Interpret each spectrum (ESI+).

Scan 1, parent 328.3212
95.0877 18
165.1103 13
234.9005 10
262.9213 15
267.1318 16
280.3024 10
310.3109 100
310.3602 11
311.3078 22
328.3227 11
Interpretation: Ion formula C20H42NO2+; adduct and structure open. Eluted at 6.0 min.

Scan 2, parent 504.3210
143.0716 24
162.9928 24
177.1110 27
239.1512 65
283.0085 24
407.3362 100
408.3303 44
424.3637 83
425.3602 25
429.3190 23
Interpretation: Ion formula probably C22H50NO9S+. A better scan would help confirm this. (p = 0.70). Eluted at 6.1 min.
Peak formulas, by exact mass: 177.1110 C8H17O4+; 239.1512 C13H21NO3+•; 407.3362 C22H47O6+ (H3NO3S lost); 408.3303 C21H46NO6+ (CH4O3S lost)

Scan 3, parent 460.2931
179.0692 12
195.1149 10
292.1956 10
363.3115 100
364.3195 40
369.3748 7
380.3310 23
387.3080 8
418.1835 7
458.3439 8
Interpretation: Tentatively CCCCCCCCCCCCOCCOCCOCCOCCOS(=O)(=O)O or a related isomer (C20H42O8S, [M+NH4]+). Likely class: Organic sulfuric acids and derivatives. A better scan would help confirm this. (p = 0.59). Eluted at 6.1 min.
Peak formulas, by exact mass: 179.0692 C10H11O3+; 363.3115 C20H43O5+ (H3NO3S lost)
Possible structures for C20H42O8S [M+NH4]+ (probability): CCCCCCCCCCCCOCCOCCOCCOCCOS(=O)(=O)O, p=0.59; something else, p=0.41

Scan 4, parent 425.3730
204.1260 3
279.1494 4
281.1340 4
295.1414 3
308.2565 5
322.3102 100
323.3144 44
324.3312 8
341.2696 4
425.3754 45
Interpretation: Tentatively CCCCCCCCC=CCCCCCCCC(=O)NCCC[N+](C)(C)CC(=O)[O-] or a related isomer (C25H48N2O3, [M+H]+). A better scan would help confirm this. (p = 0.52). Eluted at 6.0 min.
Peak formulas, by exact mass: 308.2565 C19H34NO2+ (C6H15NO lost); 322.3102 C21H40NO+ (C4H9NO2 lost); 425.3754 C25H49N2O3+ (precursor)
Possible structures (probability): CCCCCCCCC=CCCCCCCCC(=O)NCCC[N+](C)(C)CC(=O)[O-] as [M+H]+, p=0.52; CCCCCCCCC=CCCCCCCCC(=O)NCCC[N+](C)(C)CC(=O)O as [M]+, p=0.07; something else, p=0.41

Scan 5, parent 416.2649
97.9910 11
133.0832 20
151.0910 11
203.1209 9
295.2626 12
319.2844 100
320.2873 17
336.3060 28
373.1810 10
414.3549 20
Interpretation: [M+NH4]+ of C18H38O7S; probably 2-[2-(2-dodecoxyethoxy)ethoxy]ethyl hydrogen sulfate, CCCCCCCCCCCCOCCOCCOCCOS(=O)(=O)O or a near isomer. A better scan would help confirm this. (p = 0.70). Eluted at 6.0 min.
Peak formulas, by exact mass: 319.2844 C18H39O4+ (H3NO3S lost)
Possible structures for C18H38O7S [M+NH4]+ (probability): 2-[2-(2-dodecoxyethoxy)ethoxy]ethyl hydrogen sulfate, CCCCCCCCCCCCOCCOCCOCCOS(=O)(=O)O, p=0.70; something else, p=0.30

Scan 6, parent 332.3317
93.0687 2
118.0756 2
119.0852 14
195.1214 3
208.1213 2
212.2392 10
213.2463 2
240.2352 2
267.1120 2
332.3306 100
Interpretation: Ion formula C23H42N+; adduct and structure open. Eluted at 6.0 min.

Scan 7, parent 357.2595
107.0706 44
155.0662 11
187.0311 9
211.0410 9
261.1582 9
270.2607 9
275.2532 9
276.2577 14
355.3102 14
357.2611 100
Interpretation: Ion formula C18H38NaO5+; adduct and structure open. This ion alone may not settle the call. Eluted at 5.9 min.

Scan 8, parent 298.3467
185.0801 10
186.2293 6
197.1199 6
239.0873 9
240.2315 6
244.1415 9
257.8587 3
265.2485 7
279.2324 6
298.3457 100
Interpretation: Ion formula probably C20H44N+. Eluted at 6.0 min.

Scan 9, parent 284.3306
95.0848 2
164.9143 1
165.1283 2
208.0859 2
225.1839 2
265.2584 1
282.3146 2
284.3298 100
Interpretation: Ion formula probably C19H42N+. Eluted at 6.1 min.

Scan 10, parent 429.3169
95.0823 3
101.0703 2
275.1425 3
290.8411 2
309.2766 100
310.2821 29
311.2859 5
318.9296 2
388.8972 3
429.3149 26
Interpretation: Tentatively Laureth-5, CCCCCCCCCCCCOCCOCCOCCOCCOCCO or a related isomer (C22H46O6, [M+Na]+). This ion alone may not settle the call. (p = 0.52). Eluted at 6.1 min.

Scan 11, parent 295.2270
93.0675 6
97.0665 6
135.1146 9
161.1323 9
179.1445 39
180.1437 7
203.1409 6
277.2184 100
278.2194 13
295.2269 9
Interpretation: Ion formula C18H31O3+; adduct and structure open. A better scan would help confirm this. Eluted at 6.1 min.

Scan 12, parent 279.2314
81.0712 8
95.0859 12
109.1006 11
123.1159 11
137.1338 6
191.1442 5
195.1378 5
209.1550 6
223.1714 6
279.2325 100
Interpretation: Ion formula C18H31O2+; adduct and structure open. (p = 1.00). Eluted at 5.9 min.
Peak formulas, by exact mass: 95.0859 C7H11+ (C11H20O2 lost); 109.1006 C8H13+ (C10H18O2 lost); 123.1159 C9H15+ (C9H16O2 lost); 191.1442 C13H19O+ (C5H12O lost); 195.1378 C12H19O2+ (C6H12 lost); 209.1550 C13H21O2+ (C5H10 lost); 279.2325 C18H31O2+ (precursor)

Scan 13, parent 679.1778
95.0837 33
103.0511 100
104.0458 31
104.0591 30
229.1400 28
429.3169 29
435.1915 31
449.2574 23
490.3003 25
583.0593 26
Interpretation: Ion formula probably C36H32NaO12+. Eluted at 6.1 min.

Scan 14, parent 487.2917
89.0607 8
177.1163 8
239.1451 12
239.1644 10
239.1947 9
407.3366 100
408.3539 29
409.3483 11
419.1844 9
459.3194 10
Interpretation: Ion formula probably C22H47O9S+. A better scan would help confirm this. (p = 0.69). Eluted at 6.1 min.
Peak formulas, by exact mass: 89.0607 C4H9O2+; 239.1451 C14H23OS+; 239.1644 C14H23O3+; 407.3366 C22H47O6+ (SO3 lost)
Possible structures for C22H46O9S [M+H]+ (probability): C12-alkyl-5-ethoxy-sulfate, CCCCCCCCCCCCOCCOCCOCCOCCOCCOS(=O)(=O)O, p=0.27; something else, p=0.73

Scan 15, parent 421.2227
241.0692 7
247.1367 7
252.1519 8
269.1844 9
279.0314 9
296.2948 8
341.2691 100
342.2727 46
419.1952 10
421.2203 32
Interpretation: Ion formula probably C18H38NaO7S+. Eluted at 6.0 min.

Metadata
Species: Homo sapiens
Mass spectrometer: maXis
Preparation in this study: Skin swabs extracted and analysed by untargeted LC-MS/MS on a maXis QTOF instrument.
Sample: clinical group: psoriasis; material: skin swab
Dataset: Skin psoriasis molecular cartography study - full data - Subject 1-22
Tags: Skin, Psoriasis
Accession: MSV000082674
